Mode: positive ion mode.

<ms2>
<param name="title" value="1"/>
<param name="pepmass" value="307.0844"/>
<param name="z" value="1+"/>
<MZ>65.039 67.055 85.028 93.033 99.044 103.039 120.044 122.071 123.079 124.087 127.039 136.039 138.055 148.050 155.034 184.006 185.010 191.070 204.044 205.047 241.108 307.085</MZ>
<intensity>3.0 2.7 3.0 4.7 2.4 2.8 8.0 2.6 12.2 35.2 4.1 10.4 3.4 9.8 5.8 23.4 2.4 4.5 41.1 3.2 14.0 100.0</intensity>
<annotation>"C5H5+" "C5H7+" "C4H5O2+" "C6H5O+" "C5H7O2+" "C4H7O3+" "C7H6NO+ from *c1ccc(NC=O)cc1" "C6H8N3+ from *Nc1nc(C)cc(C)n1" "" "C6H10N3+ from *Nc1nc(C)cc(C)n1" "C6H7O3+" "C7H6NO2+" "C7H8NO2+" "C7H6N3O+" "" "C7H6NO3S+ from *S(=O)(=O)c1ccc(NC=O)cc1" "" "C11H11O3+" "C6H10N3O3S+" "" "C13H13N4O+ (H2O2S lost)" "precursor"</annotation>
</ms2>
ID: Likely Cc1cc(C)nc(NS(=O)(=O)c2ccc(NC=O)cc2)n1 (C13H14N4O3S, [M+H]+). Likely class: Benzene and substituted derivatives. Confidence 0.72. It comes off at 112 s.
Possible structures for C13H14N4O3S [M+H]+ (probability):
  0.72 Cc1cc(C)nc(NS(=O)(=O)c2ccc(NC=O)cc2)n1
  0.28 other

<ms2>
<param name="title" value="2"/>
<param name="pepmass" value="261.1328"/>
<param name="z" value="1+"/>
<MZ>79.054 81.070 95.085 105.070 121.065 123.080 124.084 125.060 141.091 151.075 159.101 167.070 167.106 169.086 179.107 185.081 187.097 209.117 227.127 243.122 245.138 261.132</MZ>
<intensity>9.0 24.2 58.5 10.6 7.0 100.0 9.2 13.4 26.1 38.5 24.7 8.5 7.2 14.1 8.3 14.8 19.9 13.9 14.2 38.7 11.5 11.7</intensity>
<annotation>"C6H7+" "C6H9+" "C7H11+" "C8H9+" "C8H9O+" "" "" "C7H9O2+" "C8H13O2+" "C9H11O2+" "C8H15O3+" "C9H11O3+ (C3H10O3 lost)" "C10H15O2+ (C2H6O4 lost)" "C9H13O3+ (C3H8O3 lost)" "C11H15O2+ (CH6O4 lost)" "C9H13O4+ (C3H8O2 lost)" "C9H15O4+ (C3H6O2 lost)" "" "" "C12H19O5+ (H2O lost)" "" "precursor"</annotation>
</ms2>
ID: Ion formula probably C12H21O6+. A better scan would help confirm this. Confidence 0.86. It comes off at 114 s.

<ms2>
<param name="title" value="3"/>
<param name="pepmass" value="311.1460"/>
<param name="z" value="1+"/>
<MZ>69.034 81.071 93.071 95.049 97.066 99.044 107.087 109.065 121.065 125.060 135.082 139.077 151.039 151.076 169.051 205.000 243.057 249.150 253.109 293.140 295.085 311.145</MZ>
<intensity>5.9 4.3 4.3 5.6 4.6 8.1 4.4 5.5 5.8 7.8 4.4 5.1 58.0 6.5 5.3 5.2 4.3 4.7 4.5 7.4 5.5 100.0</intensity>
<annotation>"C4H5O+" "C6H9+" "C7H9+" "C6H7O+" "C6H9O+" "C5H7O2+" "C8H11+" "C7H9O+" "C8H9O+" "C7H9O2+" "" "" "C8H7O3+" "C9H11O2+" "C8H9O4+" "" "" "" "" "" "" "precursor"</annotation>
</ms2>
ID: Likely formula C14H24O6 ([M+Na]+, ion C14H24NaO6+). Confidence 0.75. It comes off at 113 s.

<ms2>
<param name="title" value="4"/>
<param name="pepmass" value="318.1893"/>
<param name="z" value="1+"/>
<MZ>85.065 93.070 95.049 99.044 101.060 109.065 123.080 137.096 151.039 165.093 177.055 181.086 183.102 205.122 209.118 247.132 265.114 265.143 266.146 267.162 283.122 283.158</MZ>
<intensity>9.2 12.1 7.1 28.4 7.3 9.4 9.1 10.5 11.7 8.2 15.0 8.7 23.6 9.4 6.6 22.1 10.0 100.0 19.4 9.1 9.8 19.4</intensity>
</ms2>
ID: Probably not a sample metabolite as such: calcium adduct ion, CaC15H34O2S+. Confidence 0.53. It comes off at 111 s.

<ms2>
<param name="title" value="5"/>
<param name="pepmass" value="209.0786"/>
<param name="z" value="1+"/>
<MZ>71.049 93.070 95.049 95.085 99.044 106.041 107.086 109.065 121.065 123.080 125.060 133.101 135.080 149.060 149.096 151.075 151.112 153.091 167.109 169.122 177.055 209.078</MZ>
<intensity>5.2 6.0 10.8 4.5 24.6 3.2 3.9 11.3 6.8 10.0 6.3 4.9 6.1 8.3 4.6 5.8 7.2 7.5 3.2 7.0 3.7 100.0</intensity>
<annotation>"C4H7O+" "C7H9+" "C6H7O+" "C7H11+" "C5H7O2+" "" "C8H11+" "C7H9O+" "C8H9O+ (C3H4O3 lost)" "" "C7H9O2+ (C4H4O2 lost)" "" "" "C9H9O2+ (C2H4O2 lost)" "" "C9H11O2+ (C2H2O2 lost)" "" "C9H13O2+ (C2O2 lost)" "" "" "C10H9O3+ (CH4O lost)" "precursor"</annotation>
</ms2>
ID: Ion formula probably C11H13O4+. A better scan would help confirm this. Confidence 0.66. It comes off at 112 s.
Possible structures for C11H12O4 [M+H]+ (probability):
  0.13 4,6,7-trimethoxy-1-benzofuran, COc1cc(OC)c2ccoc2c1OC
  0.03 4,5,7-trimethoxy-2-benzofuran, COc1cc(OC)c2cocc2c1OC
  0.84 other

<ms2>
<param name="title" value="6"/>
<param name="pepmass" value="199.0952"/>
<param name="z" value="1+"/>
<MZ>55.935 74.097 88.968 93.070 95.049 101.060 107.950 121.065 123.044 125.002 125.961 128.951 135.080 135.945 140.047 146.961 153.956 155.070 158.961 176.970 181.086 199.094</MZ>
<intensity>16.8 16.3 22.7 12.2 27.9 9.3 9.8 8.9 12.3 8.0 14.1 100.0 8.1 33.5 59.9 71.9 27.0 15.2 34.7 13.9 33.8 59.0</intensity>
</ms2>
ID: The ion is C10H15O4+. A better scan would help confirm this. Much of the strong signal is not assigned to this ion. It comes off at 115 s.

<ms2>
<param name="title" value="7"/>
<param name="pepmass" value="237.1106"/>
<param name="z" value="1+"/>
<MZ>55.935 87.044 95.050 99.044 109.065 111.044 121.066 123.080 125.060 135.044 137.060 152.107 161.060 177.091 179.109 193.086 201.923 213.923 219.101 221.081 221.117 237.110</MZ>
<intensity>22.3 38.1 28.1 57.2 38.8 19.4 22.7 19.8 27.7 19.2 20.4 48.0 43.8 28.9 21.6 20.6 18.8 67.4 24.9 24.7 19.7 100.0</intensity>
<annotation>"" "C4H7O2+" "C6H7O+" "C5H7O2+" "C7H9O+" "C6H7O2+" "C8H9O+" "" "C7H9O2+" "C8H7O2+" "C8H9O2+" "" "C10H9O2+ (C3H8O2 lost)" "C11H13O2+ (C2H4O2 lost)" "" "C11H13O3+ (C2H4O lost)" "" "" "C13H15O3+ (H2O lost)" "C12H13O4+ (CH4 lost)" "" "precursor"</annotation>
</ms2>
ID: Ion formula probably C13H17O4+. A better scan would help confirm this. Confidence 0.79. It comes off at 113 s.

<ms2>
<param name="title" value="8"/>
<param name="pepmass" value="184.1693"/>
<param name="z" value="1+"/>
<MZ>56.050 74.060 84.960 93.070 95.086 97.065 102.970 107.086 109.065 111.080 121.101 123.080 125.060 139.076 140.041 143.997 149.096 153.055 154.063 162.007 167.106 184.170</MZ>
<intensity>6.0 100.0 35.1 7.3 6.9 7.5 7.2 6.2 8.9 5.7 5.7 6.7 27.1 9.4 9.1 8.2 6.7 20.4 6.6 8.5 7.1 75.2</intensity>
<annotation>"C3H6N+" "C3H8NO+" "" "C7H9+ (C4H13NO lost)" "C7H11+ (C4H11NO lost)" "C6H9O+ (C5H13N lost)" "" "C8H11+ (C3H11NO lost)" "" "C7H11O+ (C4H11N lost)" "" "" "" "" "" "" "" "" "" "" "" "precursor"</annotation>
</ms2>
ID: Likely formula C11H21NO ([M+H]+, ion C11H22NO+). Confidence 0.85. It comes off at 114 s.

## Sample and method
Organism: Homo sapiens
Instrument: Q Exactive
Preparation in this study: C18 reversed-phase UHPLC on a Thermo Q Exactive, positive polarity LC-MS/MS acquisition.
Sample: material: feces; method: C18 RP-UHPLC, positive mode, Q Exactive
Data set: ONR HumanStudy
MassIVE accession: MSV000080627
